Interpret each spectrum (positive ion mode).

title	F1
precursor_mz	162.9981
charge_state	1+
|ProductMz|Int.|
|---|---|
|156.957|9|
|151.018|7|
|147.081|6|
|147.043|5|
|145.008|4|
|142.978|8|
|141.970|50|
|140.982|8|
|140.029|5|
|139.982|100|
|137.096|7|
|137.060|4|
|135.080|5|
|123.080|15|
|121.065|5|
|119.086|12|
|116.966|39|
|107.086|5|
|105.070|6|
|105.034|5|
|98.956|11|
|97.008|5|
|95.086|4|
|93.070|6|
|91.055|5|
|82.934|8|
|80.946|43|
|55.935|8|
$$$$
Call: Reads as inorganic or metal-containing ion. This scan alone may not settle the call. Retention time: 1.2 min.

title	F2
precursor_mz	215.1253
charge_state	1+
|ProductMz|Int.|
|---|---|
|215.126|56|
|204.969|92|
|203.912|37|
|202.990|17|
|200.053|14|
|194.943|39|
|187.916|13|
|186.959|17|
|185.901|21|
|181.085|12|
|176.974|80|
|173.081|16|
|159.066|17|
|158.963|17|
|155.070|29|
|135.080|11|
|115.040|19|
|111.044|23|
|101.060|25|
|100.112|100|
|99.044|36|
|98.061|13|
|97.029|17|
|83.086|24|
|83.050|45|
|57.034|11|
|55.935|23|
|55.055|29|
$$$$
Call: Low-mass fragments fit 155.070 C8H11O3+. No formula scored well. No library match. Retention time: 1.3 min.

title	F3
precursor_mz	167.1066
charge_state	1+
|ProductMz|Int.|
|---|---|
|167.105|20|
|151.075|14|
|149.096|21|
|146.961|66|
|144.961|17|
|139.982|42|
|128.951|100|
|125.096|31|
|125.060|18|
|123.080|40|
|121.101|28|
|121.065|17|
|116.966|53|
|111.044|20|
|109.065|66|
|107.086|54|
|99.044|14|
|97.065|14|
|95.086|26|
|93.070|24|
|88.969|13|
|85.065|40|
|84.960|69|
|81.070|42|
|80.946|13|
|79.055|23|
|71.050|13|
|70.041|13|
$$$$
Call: Ion C10H15O2+, likely [M+H]+ of C10H14O2; structure open. Retention time: 1.3 min.
Annotated peaks: 71.050 = C4H7O+ loss of C6H8O | 79.055 = C6H7+ loss of C4H8O2 | 81.070 = C6H9+ loss of C4H6O2 | 85.065 = C5H9O+ loss of C5H6O | 93.070 = C7H9+ loss of C3H6O2 | 95.086 = C7H11+ loss of C3H4O2 | 97.065 = C6H9O+ loss of C4H6O | 99.044 = C5H7O2+ loss of C5H8 | 107.086 = C8H11+ loss of C2H4O2 | 109.065 = C7H9O+ loss of C3H6O | 111.044 = C6H7O2+ loss of C4H8 | 121.065 = C8H9O+ loss of C2H6O | 121.101 = C9H13+ loss of CH2O2 | 123.080 = C8H11O+ loss of C2H4O | 125.060 = C7H9O2+ loss of C3H6 | 125.096 = C8H13O+ loss of C2H2O | 149.096 = C10H13O+ loss of H2O | 151.075 = C9H11O2+ loss of CH4

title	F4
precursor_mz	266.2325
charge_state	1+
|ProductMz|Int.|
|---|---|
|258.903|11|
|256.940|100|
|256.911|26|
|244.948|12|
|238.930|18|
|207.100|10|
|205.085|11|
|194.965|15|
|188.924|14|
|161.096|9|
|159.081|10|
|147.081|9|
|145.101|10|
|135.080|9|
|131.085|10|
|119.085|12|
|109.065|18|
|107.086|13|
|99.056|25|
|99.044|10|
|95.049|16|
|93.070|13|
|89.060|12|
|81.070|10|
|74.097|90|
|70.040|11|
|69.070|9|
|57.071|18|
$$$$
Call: Low-mass fragments fit 74.097 C4H12N+, 70.040 C2H4N3+, 57.071 C4H9+. No formula scored well. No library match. Retention time: 1.2 min.

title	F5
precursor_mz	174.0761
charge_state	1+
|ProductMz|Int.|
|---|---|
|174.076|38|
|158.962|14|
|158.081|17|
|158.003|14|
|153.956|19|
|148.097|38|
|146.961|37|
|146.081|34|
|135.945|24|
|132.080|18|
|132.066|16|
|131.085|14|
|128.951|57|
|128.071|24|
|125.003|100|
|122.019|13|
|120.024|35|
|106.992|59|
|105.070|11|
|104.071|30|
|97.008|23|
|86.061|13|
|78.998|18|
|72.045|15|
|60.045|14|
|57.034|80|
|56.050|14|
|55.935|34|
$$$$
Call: Best ion formula, uncertain: C7H12NO4+. Much of the strong signal is not assigned to this ion. Retention time: 1.2 min.

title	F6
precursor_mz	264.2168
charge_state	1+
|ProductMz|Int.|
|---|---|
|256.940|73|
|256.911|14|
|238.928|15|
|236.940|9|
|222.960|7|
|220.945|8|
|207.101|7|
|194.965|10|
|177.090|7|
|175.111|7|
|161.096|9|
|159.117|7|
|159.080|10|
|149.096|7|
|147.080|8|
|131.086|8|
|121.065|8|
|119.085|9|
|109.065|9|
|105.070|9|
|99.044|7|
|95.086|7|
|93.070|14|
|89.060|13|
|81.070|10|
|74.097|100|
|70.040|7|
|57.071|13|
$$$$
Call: Best ion formula, uncertain: C13H30NO4+. Retention time: 1.3 min.
Annotated peaks: 57.071 = C4H9+ | 81.070 = C6H9+ | 89.060 = C4H9O2+ | 93.070 = C7H9+ | 95.086 = C7H11+ | 99.044 = C5H7O2+ | 105.070 = C8H9+ | 109.065 = C7H9O+ | 119.085 = C9H11+ | 121.065 = C8H9O+ | 131.086 = C10H11+

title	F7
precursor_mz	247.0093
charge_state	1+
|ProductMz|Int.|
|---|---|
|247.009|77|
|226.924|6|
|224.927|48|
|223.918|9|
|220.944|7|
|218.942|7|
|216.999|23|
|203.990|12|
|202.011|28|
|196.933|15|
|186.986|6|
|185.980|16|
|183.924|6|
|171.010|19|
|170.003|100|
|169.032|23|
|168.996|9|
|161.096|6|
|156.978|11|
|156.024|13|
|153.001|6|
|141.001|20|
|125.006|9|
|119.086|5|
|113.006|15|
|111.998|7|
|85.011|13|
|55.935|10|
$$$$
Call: Precursor loses CH2O to 216.999. No formula scored well. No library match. Retention time: 1.3 min.

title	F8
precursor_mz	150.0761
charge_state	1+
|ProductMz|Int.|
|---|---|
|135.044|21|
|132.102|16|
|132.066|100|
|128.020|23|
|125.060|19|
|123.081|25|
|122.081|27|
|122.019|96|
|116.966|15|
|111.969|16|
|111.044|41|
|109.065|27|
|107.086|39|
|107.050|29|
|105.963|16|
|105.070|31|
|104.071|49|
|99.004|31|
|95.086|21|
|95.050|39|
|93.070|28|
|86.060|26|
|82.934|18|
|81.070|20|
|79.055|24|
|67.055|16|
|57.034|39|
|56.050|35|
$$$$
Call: Ion C5H12NO4+, likely [M+H]+ of C5H11NO4; structure open. Much of the strong signal is not assigned to this ion. Retention time: 1.2 min.

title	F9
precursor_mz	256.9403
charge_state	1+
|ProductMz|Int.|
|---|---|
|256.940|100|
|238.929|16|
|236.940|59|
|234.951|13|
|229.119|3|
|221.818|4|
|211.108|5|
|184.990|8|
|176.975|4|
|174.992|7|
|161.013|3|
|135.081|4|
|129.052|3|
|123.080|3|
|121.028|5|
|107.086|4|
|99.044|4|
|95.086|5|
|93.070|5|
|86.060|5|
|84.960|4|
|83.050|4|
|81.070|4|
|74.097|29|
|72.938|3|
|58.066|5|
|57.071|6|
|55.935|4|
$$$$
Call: No formula scored well. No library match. Retention time: 1.3 min.

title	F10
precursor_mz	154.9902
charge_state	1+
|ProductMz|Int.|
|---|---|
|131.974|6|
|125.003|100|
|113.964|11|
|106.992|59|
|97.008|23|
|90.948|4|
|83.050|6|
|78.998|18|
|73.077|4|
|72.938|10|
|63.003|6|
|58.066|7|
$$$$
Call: Probably not a sample metabolite as such: iron adduct ion, FeC4H7N2O+. This scan alone may not settle the call. Retention time: 1.2 min.

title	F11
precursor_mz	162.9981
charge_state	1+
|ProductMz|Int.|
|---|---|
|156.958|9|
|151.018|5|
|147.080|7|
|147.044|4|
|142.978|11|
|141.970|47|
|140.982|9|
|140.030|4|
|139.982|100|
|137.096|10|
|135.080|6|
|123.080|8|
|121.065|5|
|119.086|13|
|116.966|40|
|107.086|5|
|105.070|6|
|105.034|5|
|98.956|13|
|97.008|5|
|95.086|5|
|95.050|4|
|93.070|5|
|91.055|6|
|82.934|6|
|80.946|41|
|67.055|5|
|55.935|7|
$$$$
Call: Reads as inorganic or metal-containing ion. This scan alone may not settle the call. Retention time: 1.3 min.

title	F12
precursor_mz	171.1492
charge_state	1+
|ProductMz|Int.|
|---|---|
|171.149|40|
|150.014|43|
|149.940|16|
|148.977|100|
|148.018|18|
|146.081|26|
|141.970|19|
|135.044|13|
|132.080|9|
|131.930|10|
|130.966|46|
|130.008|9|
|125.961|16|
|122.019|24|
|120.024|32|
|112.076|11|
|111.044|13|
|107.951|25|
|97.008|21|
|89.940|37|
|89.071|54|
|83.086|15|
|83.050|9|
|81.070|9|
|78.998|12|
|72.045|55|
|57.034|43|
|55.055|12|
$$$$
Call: Best ion formula, uncertain: C9H19N2O+. Much of the strong signal is not assigned to this ion. Retention time: 1.3 min.

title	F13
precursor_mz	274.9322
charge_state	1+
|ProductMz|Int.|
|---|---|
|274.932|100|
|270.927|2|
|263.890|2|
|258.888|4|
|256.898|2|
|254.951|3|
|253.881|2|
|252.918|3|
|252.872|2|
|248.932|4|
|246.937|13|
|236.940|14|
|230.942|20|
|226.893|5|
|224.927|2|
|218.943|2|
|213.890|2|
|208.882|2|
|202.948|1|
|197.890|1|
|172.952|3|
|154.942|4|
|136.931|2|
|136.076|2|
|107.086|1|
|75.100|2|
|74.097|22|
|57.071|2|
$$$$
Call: Reads as inorganic or metal-containing ion. Retention time: 1.3 min.

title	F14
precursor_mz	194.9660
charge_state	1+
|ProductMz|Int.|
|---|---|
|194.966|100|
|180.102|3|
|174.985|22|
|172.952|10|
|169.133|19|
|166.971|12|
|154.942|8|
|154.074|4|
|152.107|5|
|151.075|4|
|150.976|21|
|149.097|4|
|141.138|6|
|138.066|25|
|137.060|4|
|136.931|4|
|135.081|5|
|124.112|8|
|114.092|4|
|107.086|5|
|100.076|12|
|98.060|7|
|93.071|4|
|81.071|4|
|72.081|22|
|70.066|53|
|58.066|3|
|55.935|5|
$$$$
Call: Precursor loses CO to 166.971, CO2 to 150.976. No formula scored well. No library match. Retention time: 1.3 min.

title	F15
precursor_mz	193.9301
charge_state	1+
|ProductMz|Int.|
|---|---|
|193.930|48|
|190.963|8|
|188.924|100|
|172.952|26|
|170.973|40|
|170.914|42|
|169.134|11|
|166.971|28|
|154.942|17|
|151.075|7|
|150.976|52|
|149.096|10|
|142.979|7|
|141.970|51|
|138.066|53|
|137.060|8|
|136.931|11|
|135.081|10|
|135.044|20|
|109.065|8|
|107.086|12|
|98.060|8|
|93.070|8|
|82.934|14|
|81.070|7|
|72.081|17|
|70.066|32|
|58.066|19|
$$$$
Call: Reads as inorganic or metal-containing ion. This scan alone may not settle the call. Retention time: 1.2 min.

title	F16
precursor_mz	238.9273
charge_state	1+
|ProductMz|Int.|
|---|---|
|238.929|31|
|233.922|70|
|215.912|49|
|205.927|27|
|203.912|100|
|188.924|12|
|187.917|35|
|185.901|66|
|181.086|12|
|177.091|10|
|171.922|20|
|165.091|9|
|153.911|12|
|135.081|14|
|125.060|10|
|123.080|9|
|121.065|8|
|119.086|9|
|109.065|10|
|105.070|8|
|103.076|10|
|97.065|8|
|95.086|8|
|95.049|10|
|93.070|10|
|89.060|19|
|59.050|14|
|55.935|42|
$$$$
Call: Probably not a sample metabolite as such: iron adduct ion, FeC4H6NO5Cl+. Retention time: 1.3 min.

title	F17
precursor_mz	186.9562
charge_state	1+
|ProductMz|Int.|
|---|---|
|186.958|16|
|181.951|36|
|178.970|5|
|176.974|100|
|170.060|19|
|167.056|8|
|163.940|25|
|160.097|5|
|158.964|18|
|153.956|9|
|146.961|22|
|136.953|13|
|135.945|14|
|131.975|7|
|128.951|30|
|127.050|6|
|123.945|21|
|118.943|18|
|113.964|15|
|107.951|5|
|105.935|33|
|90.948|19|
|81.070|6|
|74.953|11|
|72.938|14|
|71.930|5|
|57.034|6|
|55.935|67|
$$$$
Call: Reads as inorganic or metal-containing ion. Retention time: 1.3 min.

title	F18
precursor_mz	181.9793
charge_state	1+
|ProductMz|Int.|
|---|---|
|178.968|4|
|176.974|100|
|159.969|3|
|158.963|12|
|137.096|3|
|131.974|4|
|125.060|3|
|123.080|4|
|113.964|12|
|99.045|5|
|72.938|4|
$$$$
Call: Reads as inorganic or metal-containing ion. Retention time: 1.3 min.

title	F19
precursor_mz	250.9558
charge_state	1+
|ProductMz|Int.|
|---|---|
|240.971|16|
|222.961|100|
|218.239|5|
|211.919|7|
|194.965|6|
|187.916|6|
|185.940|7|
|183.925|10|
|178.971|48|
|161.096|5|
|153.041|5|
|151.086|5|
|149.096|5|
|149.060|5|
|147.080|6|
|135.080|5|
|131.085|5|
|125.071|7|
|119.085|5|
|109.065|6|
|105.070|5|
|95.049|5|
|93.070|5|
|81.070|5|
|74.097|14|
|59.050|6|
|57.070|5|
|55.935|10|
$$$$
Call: Reads as inorganic or metal-containing ion. This scan alone may not settle the call. Retention time: 1.3 min.

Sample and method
Source given for the study: environmental samples
Acquired on: Q Exactive HF
Preparation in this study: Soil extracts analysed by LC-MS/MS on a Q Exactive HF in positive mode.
Method: positive mode LC-MS/MS, Q Exactive HF
Material: forest soil
Setting: forest
Project: Tuebingen Forest Soil Meta-Metabolome
